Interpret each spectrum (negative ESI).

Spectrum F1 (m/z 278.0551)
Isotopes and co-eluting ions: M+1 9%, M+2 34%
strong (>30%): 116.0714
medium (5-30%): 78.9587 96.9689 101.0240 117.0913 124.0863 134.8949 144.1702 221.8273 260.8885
Tentative formulas, best first: C9H13ClN3O5-, score 0.57; C6H16NO9S-, score 0.10. Top candidate: [M-H]- of C9H14ClN3O5. If C9H13ClN3O5-: fragment formulas: 117.0913 C6H13O2-, 116.0714 C5H10NO2-, 101.0240 C4H5O3-, 96.9689 CH2ClO3-, 78.9587 CClO2-. Observed at 1.1 min. Energy setting: 35.

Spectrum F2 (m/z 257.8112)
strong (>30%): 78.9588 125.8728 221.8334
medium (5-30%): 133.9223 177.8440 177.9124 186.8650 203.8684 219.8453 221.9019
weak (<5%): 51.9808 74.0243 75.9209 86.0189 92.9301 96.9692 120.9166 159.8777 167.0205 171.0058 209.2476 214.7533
Likely inorganic or metal-containing ion. The spectrum may be mixed. Observed at 1.0 min. Energy setting: 35.

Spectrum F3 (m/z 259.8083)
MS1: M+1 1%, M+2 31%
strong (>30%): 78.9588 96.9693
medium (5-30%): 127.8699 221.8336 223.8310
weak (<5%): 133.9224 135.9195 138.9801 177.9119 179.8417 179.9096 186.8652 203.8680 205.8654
Likely inorganic or metal-containing ion. Observed at 1.0 min. Energy setting: 35.

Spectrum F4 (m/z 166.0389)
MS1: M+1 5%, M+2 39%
strong (>30%): 88.0401 [C3H6NO2- (CH3ClN2 lost)]
medium (5-30%): 130.0618 [C4H8N3O2- (HCl lost)]
weak (<5%): 75.0085
Likely formula C4H9N3O2 ([M+Cl]-, ion C4H9ClN3O2-). Another ion of the same compound would help confirm this. Observed at 0.8 min. Energy setting: 35.

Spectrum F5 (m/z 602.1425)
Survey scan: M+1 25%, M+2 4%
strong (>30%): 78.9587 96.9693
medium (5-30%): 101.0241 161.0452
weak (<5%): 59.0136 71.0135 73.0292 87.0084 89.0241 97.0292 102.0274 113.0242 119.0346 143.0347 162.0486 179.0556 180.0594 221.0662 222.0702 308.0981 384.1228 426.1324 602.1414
Unknown. Observed at 0.9 min. Energy setting: 35.

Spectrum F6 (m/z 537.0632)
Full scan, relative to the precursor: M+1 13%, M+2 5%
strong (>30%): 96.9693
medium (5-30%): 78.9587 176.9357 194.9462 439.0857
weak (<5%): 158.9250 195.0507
Likely inorganic or metal-containing ion. Observed at 0.8 min. Energy setting: 35.

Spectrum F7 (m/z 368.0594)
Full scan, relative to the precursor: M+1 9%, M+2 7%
strong (>30%): 74.0067 [C2H4NS-] 86.0245 [C3H4NO2-] 128.0350 [C5H6NO3-] 171.0772 [C7H11N2O3- (C4H7NO4S2 lost)]
medium (5-30%): 64.9522 [HS2-] 120.0122 [C3H6NO2S-] 127.0873 [C6H11N2O-] 151.9842 169.0616 [C7H9N2O3- (C4H9NO4S2 lost)] 203.0492 [C7H11N2O3S- (C4H7NO4S lost)] 215.0671 239.0164 [C6H11N2O4S2- (C5H7NO3 lost)] 249.0548 [C8H13N2O5S- (C3H5NO2S lost)] 368.0584 [precursor]
weak (<5%): 71.9911 [C2H2NS-] 82.0295 84.0453 87.0084 88.0402 96.9692 109.0766 117.9965 127.0510 151.0510 153.0665 [C7H9N2O2-] 179.0459 185.0390 197.0567 231.0446 350.0493
[M-H]- of C11H19N3O7S2; best candidate, uncertain: NC(CCC(=O)NC(CSSCC(N)C(=O)O)C(=O)O)C(=O)O. Observed at 0.8 min. Energy setting: 35.
Chance of each structure for C11H19N3O7S2 [M-H]-: NC(CCC(=O)NC(CSSCC(N)C(=O)O)C(=O)O)C(=O)O (64%); gamma-glutamylcystine, NC(CCC(=O)C(SSCC(N)C(=O)O)C(N)C(=O)O)C(=O)O (5%); something else (31%)

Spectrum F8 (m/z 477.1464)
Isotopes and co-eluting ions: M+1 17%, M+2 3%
strong (>30%): 135.0296 [C4H7O5-]
medium (5-30%): 75.0085 [C2H3O3-] 134.8944
weak (<5%): 59.0136 64.9171 87.0085 89.0242 96.9694 105.8809 147.0295 149.9692 149.9796 149.9908 149.9991 167.9964 259.0233 311.7481 377.7517 378.9803 433.3480 456.4658
Ion formula probably C16H29O16-. Observed at 0.8 min. Energy setting: 35.

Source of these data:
Species: Homo sapiens
Mass spectrometer: Thermo Fusion Tribrid Orbitrap
Study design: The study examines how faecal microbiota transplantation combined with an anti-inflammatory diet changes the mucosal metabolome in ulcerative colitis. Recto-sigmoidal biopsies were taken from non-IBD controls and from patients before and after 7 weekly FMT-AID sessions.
Treatment: before FMT-AID
Clinical group: ulcerative colitis
Material: colon biopsy
This injection: sample source: Biopsy; factor: Pre-FMT
Study: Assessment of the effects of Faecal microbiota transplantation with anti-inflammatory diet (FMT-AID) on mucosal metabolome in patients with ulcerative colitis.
